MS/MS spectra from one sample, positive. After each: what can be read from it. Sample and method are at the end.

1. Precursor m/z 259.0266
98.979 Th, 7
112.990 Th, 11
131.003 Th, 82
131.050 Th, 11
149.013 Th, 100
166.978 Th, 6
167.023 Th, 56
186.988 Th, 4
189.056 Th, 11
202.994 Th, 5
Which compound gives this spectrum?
Reads as metal adduct ion. (p = 0.82). tR 3.4 min.

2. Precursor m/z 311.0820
92.050 Th, 16 C6H6N+ (*c1ccc(N)cc1)
108.046 Th, 32 C6H6NO+
154.062 Th, 12 C6H8N3O2+ (*Nc1cc(OC)nc(OC)n1)
155.069 Th, 8
156.013 Th, 40 C6H6NO2S+ (*S(=O)(=O)c1ccc(N)cc1)
156.078 Th, 100 C6H10N3O2+ (*Nc1cc(OC)nc(OC)n1)
173.060 Th, 8
218.024 Th, 9 C6H8N3O4S+ (*S(=O)(=O)Nc1cc(OC)nc(OC)n1)
245.105 Th, 12 C12H13N4O2+ loss of H2O2S
311.081 Th, 21 C12H15N4O4S+ precursor
Annotation?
[M+H]+ of C12H14N4O4S, probably Sulfadimethoxine, COc1cc(NS(=O)(=O)c2ccc(N)cc2)nc(OC)n1. Class: Benzene and substituted derivatives. (p = 0.79). tR 4.3 min.
Possible structures for C12H14N4O4S [M+H]+ (probability): 79% Sulfadimethoxine, COc1cc(NS(=O)(=O)c2ccc(N)cc2)nc(OC)n1 | 9% sulphamoprine, COc1cc(OC)nc(NS(=O)(=O)c2ccc(N)cc2)n1 | 5% Sulfadoxine, COc1ncnc(NS(=O)(=O)c2ccc(N)cc2)c1OC | 7% something else

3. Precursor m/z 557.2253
120.083 Th, 22 C8H10N+
175.088 Th, 61 C10H11N2O+
180.102 Th, 49 C10H14NO2+
185.056 Th, 38 C7H9N2O4+
200.071 Th, 100 C12H10NO2+
221.093 Th, 42 C11H13N2O3+
246.078 Th, 88 C13H12NO4+
247.081 Th, 21
295.129 Th, 26
361.103 Th, 39
Best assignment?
Ion C27H33N4O9+, likely [M+H]+ of C27H32N4O9; structure open. Class: Polypeptides. A better scan would help confirm this. (p = 0.93). tR 4.4 min.
Possible structures for C27H32N4O9 [M+H]+ (probability): 13% COC(=O)C(Cc1ccccc1)NC(=O)C(CC(=O)O)NC(=O)C(Cc1ccccc1)NC(=O)C(N)CC(=O)O (in silico) | 87% something else

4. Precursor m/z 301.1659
79.056 Th, 12 C6H7+
91.055 Th, 12 C7H7+
93.071 Th, 84 C7H9+
94.075 Th, 5
105.046 Th, 8
105.071 Th, 18 C8H9+ loss of C7H16O6
119.087 Th, 7 C9H11+ loss of C6H14O6
121.102 Th, 100 C9H13+ loss of C6H12O6
122.105 Th, 9
133.077 Th, 6
What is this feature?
Ion C15H25O6+, likely [M+H]+ of C15H24O6; structure open. (p = 0.88). tR 4.6 min.

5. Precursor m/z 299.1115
111.003 Th, 2
120.008 Th, 5
121.104 Th, 3
134.008 Th, 4
143.011 Th, 4
171.044 Th, 3
211.060 Th, 15
225.075 Th, 10
271.079 Th, 11 C10H16NaO7+ loss of C2H4
299.112 Th, 100 C12H20NaO7+ precursor
Which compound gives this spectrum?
[M+Na]+ of C12H20O7; best candidate, uncertain: Triethyl citrate, CCOC(=O)CC(O)(CC(=O)OCC)C(=O)OCC. (p = 0.58). tR 4.8 min.
Possible structures for C12H20O7 [M+Na]+ (probability): 58% Triethyl citrate, CCOC(=O)CC(O)(CC(=O)OCC)C(=O)OCC | 42% something else

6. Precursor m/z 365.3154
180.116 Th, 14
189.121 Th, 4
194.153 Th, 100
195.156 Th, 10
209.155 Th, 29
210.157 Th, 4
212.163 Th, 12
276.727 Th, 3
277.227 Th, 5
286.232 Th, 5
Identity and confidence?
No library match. Tentative formulas, best first: C22H41N2O2+ (59% of fragment height). tR 4.9 min.

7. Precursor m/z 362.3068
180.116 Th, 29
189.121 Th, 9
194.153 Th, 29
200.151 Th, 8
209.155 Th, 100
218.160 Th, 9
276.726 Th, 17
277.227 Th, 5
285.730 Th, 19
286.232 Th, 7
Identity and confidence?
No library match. Tentative formulas, best first: C23H40NO2+ (46% of fragment height). Top candidate: [M+H]+ of C23H39NO2. Assuming C23H40NO2+: peaks explained: 209.155 C13H21O2+, 194.153 C12H20NO+. tR 4.9 min.

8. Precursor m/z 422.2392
91.056 Th, 4 C7H7+
105.071 Th, 24 C8H9+
107.086 Th, 4
109.066 Th, 3
111.081 Th, 2
119.086 Th, 18 C9H11+
145.102 Th, 3
147.118 Th, 100 C11H15+
148.121 Th, 11
165.129 Th, 2
Which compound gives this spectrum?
Ion C19H36NO9+, likely [M+NH4]+ of C19H32O9; structure open. (p = 0.87). tR 5.0 min.

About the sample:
Source given for the study: food metagenome
Instrument: maXis
Preparation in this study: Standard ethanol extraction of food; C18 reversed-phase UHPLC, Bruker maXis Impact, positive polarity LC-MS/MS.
Study design: Untargeted LC-MS/MS metabolomics of a plate of diverse complex food samples from the Global FoodOmics project. Each run is a different food item extracted with ethanol; no treatment comparison is designed.
This injection: extract: ethanol; method: C18 RP-UHPLC, positive polarity, maXis Impact; material: food
Dataset: GFOP - Food - Plate9 complex
MassIVE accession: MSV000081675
